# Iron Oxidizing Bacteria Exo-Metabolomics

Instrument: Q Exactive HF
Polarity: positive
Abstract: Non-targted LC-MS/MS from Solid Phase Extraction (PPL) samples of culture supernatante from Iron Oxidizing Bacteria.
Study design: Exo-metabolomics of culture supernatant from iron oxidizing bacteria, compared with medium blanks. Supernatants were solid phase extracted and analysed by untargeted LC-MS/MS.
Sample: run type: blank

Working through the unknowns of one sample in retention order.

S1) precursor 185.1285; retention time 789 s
intense, over 33%: [185.129 [precursor]]
moderate, 8 to 33%: [74.097 [C4H12N+] / 96.081 [C6H10N+ loss of C3H7NO2] / 116.972 / 117.980 / 125.108 [C7H13N2+ loss of C2H4O2]]
faint, up to 8%: [57.071 [C4H9+] / 59.976 / 65.943 / 69.045 [C3H5N2+] / 69.070 [C5H9+] / 73.029 [C3H5O2+] / 113.107 [C6H13N2+ loss of C3H4O2] / 114.092 [C6H12NO+ loss of C3H5NO] / 114.956 / 115.964 / 132.967 / 133.975 / 139.988 / 161.970 / 167.118 [C9H15N2O+ loss of H2O]]
Result: Likely formula C9H16N2O2 ([M+H]+, ion C9H17N2O2+).
Chance of each structure for C9H16N2O2 [M+H]+: 3-(3,4,5,6-tetrahydro-2H-azepin-7-ylamino)propanoic acid, O=C(O)CCNC1=NCCCCC1 0.49; not listed 0.51

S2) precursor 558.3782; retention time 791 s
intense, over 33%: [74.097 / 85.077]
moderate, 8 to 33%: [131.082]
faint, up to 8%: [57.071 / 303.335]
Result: By mass alone: 131.082 C5H11N2O2+, 85.077 C4H9N2+, 74.097 C4H12N+. No formula scored well. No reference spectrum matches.

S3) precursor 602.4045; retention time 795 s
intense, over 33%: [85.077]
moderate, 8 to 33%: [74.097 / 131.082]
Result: By mass alone: 131.082 C5H11N2O2+, 85.077 C4H9N2+, 74.097 C4H12N+. No formula scored well. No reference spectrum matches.
